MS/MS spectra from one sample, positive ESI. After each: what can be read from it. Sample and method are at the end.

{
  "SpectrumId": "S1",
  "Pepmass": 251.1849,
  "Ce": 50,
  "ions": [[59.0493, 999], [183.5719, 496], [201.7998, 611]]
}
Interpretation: Tentative composition C12H27O5+. This scan alone may not settle the call. Much of the strong signal is not assigned to this ion. Eluted at 617 s.

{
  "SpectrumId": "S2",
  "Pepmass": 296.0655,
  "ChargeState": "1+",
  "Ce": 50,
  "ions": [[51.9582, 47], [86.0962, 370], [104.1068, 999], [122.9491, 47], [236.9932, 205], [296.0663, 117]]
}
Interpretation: Likely Glycero-3-phosphocholine, C[N+](C)(C)CCOP(=O)([O-])OCC(O)CO (C8H20NO6P, [M+K]+). Class: Glycerophospholipids. (p = 0.87). Eluted at 618 s.
Chance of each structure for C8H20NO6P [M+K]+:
- Glycero-3-phosphocholine, C[N+](C)(C)CCOP(=O)([O-])OCC(O)CO, p=87%
- not listed, p=13%
Peak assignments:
- 296.0663 = C8H20KNO6P+ precursor
- 236.9932 = C5H11KO6P+ from *CCOP(=O)([O-])OCC(O)CO
- 104.1068 = C5H14NO+ choline
- 86.0962 = C5H12N+

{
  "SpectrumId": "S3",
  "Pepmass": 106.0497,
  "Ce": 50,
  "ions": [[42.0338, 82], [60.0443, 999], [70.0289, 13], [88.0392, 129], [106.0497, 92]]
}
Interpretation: Likely SERINE, NC(CO)C(=O)O (C3H7NO3, [M+H]+). Class: Carboxylic acids and derivatives. (p = 0.85). Eluted at 618 s.
Chance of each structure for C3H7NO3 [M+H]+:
- SERINE, NC(CO)C(=O)O, p=85%
- not listed, p=15%
Peak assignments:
- 106.0497 = C3H8NO3+ precursor
- 88.0392 = C3H6NO2+ loss of H2O
- 60.0443 = C2H6NO+ loss of CH2O2
- 42.0338 = C2H4N+ loss of CH2O2 + H2O

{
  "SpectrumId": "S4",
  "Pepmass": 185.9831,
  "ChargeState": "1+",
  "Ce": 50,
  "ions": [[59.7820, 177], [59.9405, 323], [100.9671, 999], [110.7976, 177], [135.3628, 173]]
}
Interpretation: Likely inorganic or metal-containing ion. This scan alone may not settle the call. (p = 0.78). Eluted at 618 s.

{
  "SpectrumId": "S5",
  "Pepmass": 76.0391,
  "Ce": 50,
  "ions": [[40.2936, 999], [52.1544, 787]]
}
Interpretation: Tentative composition C2H6NO2+. This scan alone may not settle the call. Much of the strong signal is not assigned to this ion. Eluted at 618 s.

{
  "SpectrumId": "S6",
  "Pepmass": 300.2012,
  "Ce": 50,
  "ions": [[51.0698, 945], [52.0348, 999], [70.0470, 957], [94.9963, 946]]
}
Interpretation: Tentative composition C12H30NO7+. This ion alone may not settle the call. Much of the strong signal is not assigned to this ion. Eluted at 618 s.

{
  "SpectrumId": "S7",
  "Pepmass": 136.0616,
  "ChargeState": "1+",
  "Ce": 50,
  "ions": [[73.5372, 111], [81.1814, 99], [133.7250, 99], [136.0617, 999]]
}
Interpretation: Composition C5H6N5+; not identified further. This scan alone may not settle the call. Eluted at 618 s.

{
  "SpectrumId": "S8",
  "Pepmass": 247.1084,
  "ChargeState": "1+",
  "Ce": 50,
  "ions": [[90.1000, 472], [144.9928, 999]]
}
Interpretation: Composition C8H20N2NaO3S+; not identified further. Class: Organic sulfonic acids and derivatives. This ion alone may not settle the call. (p = 0.98). Eluted at 619 s.
Peak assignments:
- 144.9928 = C3H6NaO3S+

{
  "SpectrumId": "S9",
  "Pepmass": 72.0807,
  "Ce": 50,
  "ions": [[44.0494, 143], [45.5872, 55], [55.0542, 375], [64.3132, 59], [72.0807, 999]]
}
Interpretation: C4H10N+; most likely C4H9N as [M+H]+. No structure assigned. (p = 0.88). Eluted at 619 s.
Chance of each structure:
- Pyrrolidine, C1CCNC1 as [M+H]+, p=22%
- 1-aminobutan-2-ol, CCC(O)CN as [M+H-H2O]+, p=3%
- not listed, p=75%
Peak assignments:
- 72.0807 = C4H10N+ precursor
- 55.0542 = C4H7+ loss of NH3
- 44.0494 = C2H6N+ loss of C2H4

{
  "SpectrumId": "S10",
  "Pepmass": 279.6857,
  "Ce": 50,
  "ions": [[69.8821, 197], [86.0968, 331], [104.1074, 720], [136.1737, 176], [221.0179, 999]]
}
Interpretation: Unassigned. The spectrum may be mixed. Eluted at 619 s.

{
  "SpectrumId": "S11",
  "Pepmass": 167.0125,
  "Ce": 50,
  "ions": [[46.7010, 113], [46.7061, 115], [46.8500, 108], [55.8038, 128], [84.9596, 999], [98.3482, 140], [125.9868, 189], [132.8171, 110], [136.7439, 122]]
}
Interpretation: Likely inorganic or metal-containing ion. This scan alone may not settle the call. (p = 0.78). Eluted at 620 s.

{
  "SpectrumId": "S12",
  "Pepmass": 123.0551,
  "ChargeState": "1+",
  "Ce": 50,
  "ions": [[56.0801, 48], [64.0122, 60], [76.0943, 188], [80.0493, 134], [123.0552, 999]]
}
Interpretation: Tentative composition C6H7N2O+. Eluted at 620 s.

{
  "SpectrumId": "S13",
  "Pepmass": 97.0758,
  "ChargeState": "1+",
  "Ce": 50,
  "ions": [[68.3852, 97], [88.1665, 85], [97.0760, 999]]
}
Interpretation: Tentative composition C5H9N2+. This scan alone may not settle the call. Eluted at 620 s.

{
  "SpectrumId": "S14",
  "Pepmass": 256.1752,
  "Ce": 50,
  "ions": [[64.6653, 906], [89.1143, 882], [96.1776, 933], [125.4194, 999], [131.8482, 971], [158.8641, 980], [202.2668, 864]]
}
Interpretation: Tentative composition C10H26NO6+. This ion alone may not settle the call. Much of the strong signal is not assigned to this ion. Eluted at 620 s.

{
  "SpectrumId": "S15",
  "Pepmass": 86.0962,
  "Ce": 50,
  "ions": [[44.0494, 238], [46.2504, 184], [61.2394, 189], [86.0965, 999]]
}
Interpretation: Composition C5H12N+; not identified further. This scan alone may not settle the call. Eluted at 621 s.

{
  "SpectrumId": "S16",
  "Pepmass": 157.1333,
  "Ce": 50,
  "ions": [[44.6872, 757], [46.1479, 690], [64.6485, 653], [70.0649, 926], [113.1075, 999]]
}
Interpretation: C8H17N2O+; most likely C8H16N2O as [M+H]+. No structure assigned. Much of the strong signal is not assigned to this ion. Eluted at 621 s.

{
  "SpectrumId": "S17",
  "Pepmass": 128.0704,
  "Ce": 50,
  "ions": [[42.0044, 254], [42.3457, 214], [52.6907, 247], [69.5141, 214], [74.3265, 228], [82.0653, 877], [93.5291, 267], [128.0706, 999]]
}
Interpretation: Composition C6H10NO2+; not identified further. This scan alone may not settle the call. Eluted at 621 s.

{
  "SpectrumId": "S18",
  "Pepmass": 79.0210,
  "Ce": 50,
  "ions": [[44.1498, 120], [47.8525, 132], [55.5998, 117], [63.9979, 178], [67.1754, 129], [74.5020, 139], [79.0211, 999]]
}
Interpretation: Composition C2H7OS+; not identified further. This scan alone may not settle the call. Eluted at 621 s.

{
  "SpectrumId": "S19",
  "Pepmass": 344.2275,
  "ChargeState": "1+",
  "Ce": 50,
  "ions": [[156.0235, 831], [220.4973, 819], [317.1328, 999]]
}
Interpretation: Tentative composition C14H34NO8+. This scan alone may not settle the call. Much of the strong signal is not assigned to this ion. Eluted at 621 s.

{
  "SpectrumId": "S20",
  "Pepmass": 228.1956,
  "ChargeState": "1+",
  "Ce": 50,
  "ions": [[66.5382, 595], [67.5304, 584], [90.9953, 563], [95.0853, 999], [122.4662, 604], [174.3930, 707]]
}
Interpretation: Composition C13H26NO2+; not identified further. This scan alone may not settle the call. Much of the strong signal is not assigned to this ion. Eluted at 621 s.

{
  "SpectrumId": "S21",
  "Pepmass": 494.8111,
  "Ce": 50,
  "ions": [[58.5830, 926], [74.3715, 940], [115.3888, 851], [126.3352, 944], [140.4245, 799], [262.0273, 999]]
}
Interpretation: Likely inorganic or metal-containing ion. This scan alone may not settle the call. (p = 0.78). Eluted at 621 s.

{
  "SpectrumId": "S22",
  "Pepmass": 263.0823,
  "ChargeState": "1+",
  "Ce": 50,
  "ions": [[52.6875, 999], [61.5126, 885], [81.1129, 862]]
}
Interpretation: Tentative composition C8H20KN2O3S+. This ion alone may not settle the call. Much of the strong signal is not assigned to this ion. Eluted at 621 s.

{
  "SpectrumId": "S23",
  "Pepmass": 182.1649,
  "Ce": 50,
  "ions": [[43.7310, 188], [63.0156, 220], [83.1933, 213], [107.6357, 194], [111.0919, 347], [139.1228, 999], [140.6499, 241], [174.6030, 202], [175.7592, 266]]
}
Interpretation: C10H20N3+; most likely C10H19N3 as [M+H]+. No structure assigned. Much of the strong signal is not assigned to this ion. Eluted at 621 s.

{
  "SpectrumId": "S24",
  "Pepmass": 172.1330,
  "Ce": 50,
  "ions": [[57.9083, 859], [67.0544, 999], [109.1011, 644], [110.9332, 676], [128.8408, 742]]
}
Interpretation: Composition C9H18NO2+; not identified further. Much of the strong signal is not assigned to this ion. Eluted at 622 s.

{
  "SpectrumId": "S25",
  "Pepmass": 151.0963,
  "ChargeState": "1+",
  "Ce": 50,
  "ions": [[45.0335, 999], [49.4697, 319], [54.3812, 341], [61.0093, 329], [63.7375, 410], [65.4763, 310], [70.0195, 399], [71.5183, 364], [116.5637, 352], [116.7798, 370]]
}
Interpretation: C6H15O4+; most likely C6H14O4 as [M+H]+. No structure assigned. Much of the strong signal is not assigned to this ion. Eluted at 622 s.

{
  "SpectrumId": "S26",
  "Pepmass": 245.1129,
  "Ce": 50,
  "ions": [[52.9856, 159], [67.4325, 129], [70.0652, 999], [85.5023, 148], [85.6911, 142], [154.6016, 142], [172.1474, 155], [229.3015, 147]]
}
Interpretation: Tentative composition C10H17N2O5+. Much of the strong signal is not assigned to this ion. Eluted at 622 s.

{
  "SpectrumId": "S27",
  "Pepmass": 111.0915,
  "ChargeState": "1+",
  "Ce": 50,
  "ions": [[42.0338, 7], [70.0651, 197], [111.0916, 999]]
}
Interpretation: Composition C6H11N2+; not identified further. This scan alone may not settle the call. (p = 0.97). Eluted at 622 s.
Peak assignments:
- 111.0916 = C6H11N2+ precursor
- 70.0651 = C4H8N+ loss of C2H3N

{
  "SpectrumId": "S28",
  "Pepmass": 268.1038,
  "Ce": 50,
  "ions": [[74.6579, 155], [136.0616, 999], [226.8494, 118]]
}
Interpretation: Composition C10H14N5O4+; not identified further. This scan alone may not settle the call. (p = 0.97). Eluted at 622 s.
Chance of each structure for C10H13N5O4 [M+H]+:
- 2-(hydroxymethyl)-5-(2-imino-1H-purin-9-yl)oxolane-3,4-diol, N=c1nc2c(c[nH]1)ncn2C1OC(CO)C(O)C1O, p=14%
- 2-(6-aminopurin-9-yl)oxane-3,4,5-triol, Nc1ncnc2c1ncn2C1OCC(O)C(O)C1O, p=4%
- Nc1nncc2c1ncn2C1OC(CO)C(O)C1O, p=4%
- Adenosine, Nc1ncnc2c1ncn2C1OC(CO)C(O)C1O, p=4%
- not listed, p=74%
Peak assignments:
- 136.0616 = C5H6N5+

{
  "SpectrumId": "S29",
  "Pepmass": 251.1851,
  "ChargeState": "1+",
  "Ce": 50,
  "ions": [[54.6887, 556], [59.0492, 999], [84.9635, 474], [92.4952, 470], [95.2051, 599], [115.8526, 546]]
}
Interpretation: Tentative composition C12H27O5+. Much of the strong signal is not assigned to this ion. Eluted at 623 s.

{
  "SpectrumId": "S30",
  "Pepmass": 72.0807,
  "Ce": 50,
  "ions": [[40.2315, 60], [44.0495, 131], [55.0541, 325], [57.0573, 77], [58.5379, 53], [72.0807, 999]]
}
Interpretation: C4H10N+; most likely C4H9N as [M+H]+. No structure assigned. (p = 0.91). Eluted at 623 s.
Chance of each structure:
- Pyrrolidine, C1CCNC1 as [M+H]+, p=21%
- 1-amino-2-methylpropan-2-ol, CC(C)(O)CN as [M+H-H2O]+, p=5%
- not listed, p=74%
Peak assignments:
- 72.0807 = C4H10N+ precursor
- 55.0541 = C4H7+ loss of NH3
- 44.0495 = C2H6N+ loss of C2H4

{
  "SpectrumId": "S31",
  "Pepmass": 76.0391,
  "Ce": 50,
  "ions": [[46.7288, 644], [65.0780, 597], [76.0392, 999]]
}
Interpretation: Tentative composition C2H6NO2+. This scan alone may not settle the call. Much of the strong signal is not assigned to this ion. Eluted at 623 s.

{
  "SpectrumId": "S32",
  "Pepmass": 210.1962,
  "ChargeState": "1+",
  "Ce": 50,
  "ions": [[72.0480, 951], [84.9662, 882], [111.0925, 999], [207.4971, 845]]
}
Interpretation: Composition C12H24N3+; not identified further. This scan alone may not settle the call. Much of the strong signal is not assigned to this ion. Eluted at 624 s.

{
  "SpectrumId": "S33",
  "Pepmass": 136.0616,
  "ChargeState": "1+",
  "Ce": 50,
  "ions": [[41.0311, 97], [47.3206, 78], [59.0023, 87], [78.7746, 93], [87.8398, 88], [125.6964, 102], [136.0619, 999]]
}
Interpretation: Composition C5H6N5+; not identified further. This scan alone may not settle the call. Eluted at 624 s.

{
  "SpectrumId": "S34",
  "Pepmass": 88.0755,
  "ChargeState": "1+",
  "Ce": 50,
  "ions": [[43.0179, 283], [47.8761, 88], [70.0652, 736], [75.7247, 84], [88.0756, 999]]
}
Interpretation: C4H10NO+; most likely C4H9NO as [M+H]+. No structure assigned. (p = 0.88). Eluted at 624 s.
Chance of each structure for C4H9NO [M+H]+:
- Dimethylacetamide, CC(=O)N(C)C, p=12%
- 3-aminobutan-2-one, CC(=O)C(C)N, p=7%
- pyrrolidin-3-ol, OC1CCNC1, p=4%
- 2-(1-Aziridinyl)ethanol, OCCN1CC1, p=3%
- not listed, p=74%
Peak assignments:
- 88.0756 = C4H10NO+ precursor
- 70.0652 = C4H8N+ loss of H2O
- 43.0179 = C2H3O+ loss of C2H7N

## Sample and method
Instrument: Thermo Orbitrap Exploris 240
Run type: pooled QC
Sample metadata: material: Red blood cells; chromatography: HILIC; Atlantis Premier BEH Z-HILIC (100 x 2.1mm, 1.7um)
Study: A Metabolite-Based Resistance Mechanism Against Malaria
